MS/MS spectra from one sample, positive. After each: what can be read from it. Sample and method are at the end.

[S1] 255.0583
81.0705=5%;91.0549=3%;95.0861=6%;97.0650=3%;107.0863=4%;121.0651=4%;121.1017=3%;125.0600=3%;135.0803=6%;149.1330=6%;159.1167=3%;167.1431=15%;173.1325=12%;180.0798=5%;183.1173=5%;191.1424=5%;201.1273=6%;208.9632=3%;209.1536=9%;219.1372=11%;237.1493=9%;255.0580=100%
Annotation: Low-mass fragments fit 91.0549 C7H7+. Often a marker: 91.0549 (benzyl or tropylium); isomers are possible. It comes off at 4.6 min.

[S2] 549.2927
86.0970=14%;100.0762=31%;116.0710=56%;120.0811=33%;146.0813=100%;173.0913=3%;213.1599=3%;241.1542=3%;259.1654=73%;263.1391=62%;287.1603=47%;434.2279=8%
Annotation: Best ion formula, uncertain: C27H41N4O8+. It comes off at 4.5 min.
Peak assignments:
287.1603 C13H23N2O5+
263.1391 C14H19N2O3+
259.1654 C12H23N2O4+
146.0813 C6H12NO3+
120.0811 C8H10N+
116.0710 C5H10NO2+
100.0762 C5H10NO+
86.0970 C5H12N+

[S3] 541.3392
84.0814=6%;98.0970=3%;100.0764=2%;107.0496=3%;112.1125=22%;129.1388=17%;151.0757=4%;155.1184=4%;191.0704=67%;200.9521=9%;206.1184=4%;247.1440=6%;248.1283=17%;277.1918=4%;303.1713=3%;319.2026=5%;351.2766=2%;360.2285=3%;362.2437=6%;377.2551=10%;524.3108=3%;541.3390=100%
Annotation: Ion C30H45N4O5+, likely [M+H]+ of C30H44N4O5; structure open. It comes off at 3.5 min.
Peak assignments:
541.3390 precursor
377.2551 C20H33N4O3+
362.2437 C20H32N3O3+
360.2285 C20H30N3O3+
319.2026 C18H27N2O3+
303.1713 C17H23N2O3+
277.1918 C16H25N2O2+
248.1283 C14H18NO3+
247.1440 C14H19N2O2+
206.1184 C12H16NO2+
191.0704 C11H11O3+
155.1184 C8H15N2O+
151.0757 C9H11O2+
129.1388 C7H17N2+
112.1125 C7H14N+
107.0496 C7H7O+
98.0970 C6H12N+
84.0814 C5H10N+

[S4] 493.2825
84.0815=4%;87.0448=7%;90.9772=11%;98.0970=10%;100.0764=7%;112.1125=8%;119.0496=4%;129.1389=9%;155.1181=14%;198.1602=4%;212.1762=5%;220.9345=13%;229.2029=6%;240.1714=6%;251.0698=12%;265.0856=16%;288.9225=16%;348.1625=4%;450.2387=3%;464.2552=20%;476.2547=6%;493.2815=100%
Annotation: Best ion formula, uncertain: C28H37N4O4+. This scan alone may not settle the call. It comes off at 3.6 min.
Possible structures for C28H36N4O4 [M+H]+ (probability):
0.15 O=C1C2c3cc(ccc3OC2c2ccc(O)cc2)C2CC(O)=NCCCN1CCCCNCCCN2
0.09 O=C1CC2NCCCNCCCCN(CCCN1)C(=O)C=Cc1ccc(O)c(c1)Oc1ccc2cc1
0.03 O=C1CC2NCCCCNCCCN(CCCN1)C(=O)C1c3cc2ccc3OC1c1ccc(O)cc1
0.73 other
Peak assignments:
493.2815 precursor
476.2547 C28H34N3O4+ loss of NH3
464.2552 C27H34N3O4+ loss of CH3N
450.2387 C26H32N3O4+ loss of C2H5N
348.1625 C25H20N2+•
265.0856 C15H11N3O2+•
251.0698 C14H9N3O2+•
240.1714 C12H22N3O2+
229.2029 C11H25N4O+
212.1762 C11H22N3O+
198.1602 C10H20N3O+
155.1181 C8H15N2O+
129.1389 C7H17N2+
119.0496 C8H7O+
112.1125 C7H14N+
100.0764 C5H10NO+
98.0970 C6H12N+
87.0448 C4H7O2+
84.0815 C5H10N+

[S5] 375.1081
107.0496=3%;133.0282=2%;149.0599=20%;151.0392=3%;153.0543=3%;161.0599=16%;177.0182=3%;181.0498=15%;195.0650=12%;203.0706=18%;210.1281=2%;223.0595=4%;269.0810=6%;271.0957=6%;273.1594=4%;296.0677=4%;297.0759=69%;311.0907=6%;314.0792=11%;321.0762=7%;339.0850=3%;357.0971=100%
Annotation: Ion C19H19O8+, likely [M+H]+ of C19H18O8; structure open. It comes off at 4.8 min.
Peak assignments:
357.0971 C19H17O7+ loss of H2O
321.0762 C19H13O5+ loss of 3 H2O
314.0792 C17H14O6+•
297.0759 C17H13O5+ loss of C2H6O3
269.0810 C16H13O4+
203.0706 C12H11O3+
195.0650 C10H11O4+
181.0498 C9H9O4+
161.0599 C10H9O2+
149.0599 C9H9O2+

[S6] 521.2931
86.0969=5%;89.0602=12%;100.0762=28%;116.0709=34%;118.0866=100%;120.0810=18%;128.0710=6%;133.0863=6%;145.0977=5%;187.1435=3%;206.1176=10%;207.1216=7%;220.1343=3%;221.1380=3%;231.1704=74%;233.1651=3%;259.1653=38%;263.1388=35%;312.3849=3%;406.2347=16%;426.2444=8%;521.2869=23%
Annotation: Low-mass fragments fit 145.0977 C6H13N2O2+, 133.0863 C6H13O3+, 128.0710 C6H10NO2+, 120.0810 C8H10N+, 118.0866 C5H12NO2+, 116.0709 C5H10NO2+, 100.0762 C5H10NO+, 89.0602 C4H9O2+, 86.0969 C5H12N+. Often a marker: 120.0810 (phenylalanine immonium); isomers are possible. Ranked ion formulas (unconfirmed): C21H41N6O9+ (score 0.11, explains 98%). It comes off at 4.3 min.

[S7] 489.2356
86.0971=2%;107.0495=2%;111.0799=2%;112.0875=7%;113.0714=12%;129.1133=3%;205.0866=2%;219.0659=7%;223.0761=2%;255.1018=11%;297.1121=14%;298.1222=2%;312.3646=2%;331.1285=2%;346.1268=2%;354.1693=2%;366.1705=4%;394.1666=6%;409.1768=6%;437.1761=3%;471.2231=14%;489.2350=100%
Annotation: Low-mass fragments fit 129.1133 C5H13N4+, 113.0714 C5H9N2O+, 112.0875 C5H10N3+, 107.0495 C7H7O+, 86.0971 C5H12N+. It comes off at 3.9 min.

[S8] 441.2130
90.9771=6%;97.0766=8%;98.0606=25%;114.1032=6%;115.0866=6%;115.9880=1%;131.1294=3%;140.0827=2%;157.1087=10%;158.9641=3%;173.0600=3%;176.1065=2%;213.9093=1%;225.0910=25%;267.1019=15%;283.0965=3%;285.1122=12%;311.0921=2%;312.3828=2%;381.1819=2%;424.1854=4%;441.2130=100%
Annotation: Ion C23H29N4O5+, likely [M+H]+ of C23H28N4O5; structure open. It comes off at 4.3 min.
Possible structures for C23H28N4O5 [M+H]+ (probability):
0.13 N=C(N)NCCCCNC(=O)C1c2cc(CCC(=O)O)ccc2OC1c1ccc(O)cc1 (in silico)
0.03 N=C(N)NCCCCNC(=O)C1C(c2ccc(O)cc2)C(C(=O)O)C1c1ccc(O)cc1 (in silico)
0.84 other
Peak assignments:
441.2130 precursor
381.1819 C22H25N2O4+ loss of CH4N2O
311.0921 C18H15O5+
285.1122 C17H17O4+
283.0965 C17H15O4+
267.1019 C17H15O3+
225.0910 C15H13O2+
173.0600 C11H9O2+
157.1087 C6H13N4O+
140.0827 C6H10N3O+
131.1294 C5H15N4+
115.0866 C5H11N2O+
114.1032 C5H12N3+
98.0606 C5H8NO+
97.0766 C5H9N2+

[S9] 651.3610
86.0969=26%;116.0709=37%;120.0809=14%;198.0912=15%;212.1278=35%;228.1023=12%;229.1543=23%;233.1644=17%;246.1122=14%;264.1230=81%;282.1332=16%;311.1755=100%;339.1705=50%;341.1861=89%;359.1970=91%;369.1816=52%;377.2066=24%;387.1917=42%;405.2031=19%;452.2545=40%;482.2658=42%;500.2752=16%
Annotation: Best ion formula, uncertain: C32H51N4O10+. It comes off at 4.8 min.
Peak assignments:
500.2752 C27H38N3O6+
452.2545 C23H36N2O7+•
405.2031 C21H29N2O6+
387.1917 C21H27N2O5+
369.1816 C21H25N2O4+
359.1970 C20H27N2O4+
341.1861 C20H25N2O3+
339.1705 C20H23N2O3+
311.1755 C19H23N2O2+
282.1332 C12H18N4O4+•
264.1230 C14H18NO4+
228.1023 C14H14NO2+
212.1278 C11H18NO3+
198.0912 C13H12NO+
120.0809 C8H10N+
116.0709 C5H10NO2+
86.0969 C5H12N+

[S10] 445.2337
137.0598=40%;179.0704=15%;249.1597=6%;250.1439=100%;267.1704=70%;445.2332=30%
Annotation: Tentatively JBIR-94, COc1cc(CCC(=O)NCCCCNC(=O)CCc2ccc(O)c(OC)c2)ccc1O (C24H32N2O6, [M+H]+). It comes off at 4.7 min.
Possible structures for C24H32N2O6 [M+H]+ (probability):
0.68 JBIR-94, COc1cc(CCC(=O)NCCCCNC(=O)CCc2ccc(O)c(OC)c2)ccc1O
0.32 other
Peak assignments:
445.2332 precursor
267.1704 C14H23N2O3+
250.1439 C14H20NO3+
249.1597 C14H21N2O2+
179.0704 C10H11O3+
137.0598 C8H9O2+

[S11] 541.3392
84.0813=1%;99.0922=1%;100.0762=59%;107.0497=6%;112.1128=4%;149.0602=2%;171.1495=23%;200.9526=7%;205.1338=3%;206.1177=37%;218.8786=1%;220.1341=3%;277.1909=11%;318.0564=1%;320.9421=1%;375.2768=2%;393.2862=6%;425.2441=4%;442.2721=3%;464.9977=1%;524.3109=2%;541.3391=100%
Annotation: Ion C30H45N4O5+, likely [M+H]+ of C30H44N4O5; structure open. It comes off at 4.0 min.
Possible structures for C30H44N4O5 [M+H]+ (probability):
0.20 CC(=O)NCCCNCCCCN(CCCNC(=O)CCc1ccc(O)cc1)C(=O)CCc1ccc(O)cc1 (in silico)
0.80 other
Peak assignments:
541.3391 precursor
442.2721 C25H36N3O4+ loss of C5H9NO
425.2441 C25H33N2O4+
393.2862 C21H37N4O3+
277.1909 C16H25N2O2+
220.1341 C13H18NO2+
206.1177 C12H16NO2+
205.1338 C12H17N2O+
171.1495 C9H19N2O+
112.1128 C7H14N+
107.0497 C7H7O+
100.0762 C5H10NO+

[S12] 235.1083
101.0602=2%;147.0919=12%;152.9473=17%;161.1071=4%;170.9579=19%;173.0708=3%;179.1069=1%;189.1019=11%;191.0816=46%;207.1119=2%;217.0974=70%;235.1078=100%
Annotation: Tentatively 4-(2-hydroxyethyl)-6,7-dimethyl-1H-quinoxaline-2,3-dione, Cc1cc2[nH]c(=O)c(=O)n(CCO)c2cc1C (C12H14N2O3, [M+H]+). It comes off at 4.0 min.
Possible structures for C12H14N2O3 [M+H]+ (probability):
0.54 4-(2-hydroxyethyl)-6,7-dimethyl-1H-quinoxaline-2,3-dione, Cc1cc2[nH]c(=O)c(=O)n(CCO)c2cc1C
0.46 other
Peak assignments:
235.1078 precursor
217.0974 C12H13N2O2+ loss of H2O
191.0816 C10H11N2O2+ loss of C2H4O
189.1019 C11H13N2O+ loss of CH2O2
173.0708 C10H9N2O+ loss of C2H6O2
161.1071 C10H13N2+ loss of C2H2O3
147.0919 C9H11N2+ loss of C3H4O3

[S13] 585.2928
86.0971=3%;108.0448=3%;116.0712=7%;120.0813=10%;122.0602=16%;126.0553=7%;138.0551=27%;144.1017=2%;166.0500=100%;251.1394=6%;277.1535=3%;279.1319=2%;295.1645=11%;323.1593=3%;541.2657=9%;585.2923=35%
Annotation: Low-mass fragments fit 138.0551 C7H8NO2+, 126.0553 C6H8NO2+, 122.0602 C7H8NO+, 120.0813 C8H10N+, 116.0712 C5H10NO2+. It comes off at 4.7 min.

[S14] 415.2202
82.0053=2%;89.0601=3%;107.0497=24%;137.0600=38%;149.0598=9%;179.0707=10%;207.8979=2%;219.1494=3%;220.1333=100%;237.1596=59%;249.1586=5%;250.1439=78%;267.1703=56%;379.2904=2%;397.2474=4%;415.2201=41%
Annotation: Low-mass fragments fit 107.0497 C7H7O+. Ranked ion formulas (unconfirmed): C21H32N2NaO5+ (score 0.10, explains 85%). It comes off at 4.6 min.

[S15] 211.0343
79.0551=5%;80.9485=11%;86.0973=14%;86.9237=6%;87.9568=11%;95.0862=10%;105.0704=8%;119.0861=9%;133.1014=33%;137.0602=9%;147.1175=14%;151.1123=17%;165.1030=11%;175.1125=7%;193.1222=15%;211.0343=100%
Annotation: Not annotated. It comes off at 3.7 min.

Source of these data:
Organism: Mus musculus
Instrument: Q Exactive
Preparation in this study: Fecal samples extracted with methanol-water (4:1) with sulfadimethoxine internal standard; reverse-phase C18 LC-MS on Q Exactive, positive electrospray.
Material: feces
Health: healthy
Method: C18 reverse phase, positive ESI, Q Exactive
Extract: methanol-water (4:1)
Dataset: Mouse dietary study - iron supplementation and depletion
Tags: Dietary study, iron, metals
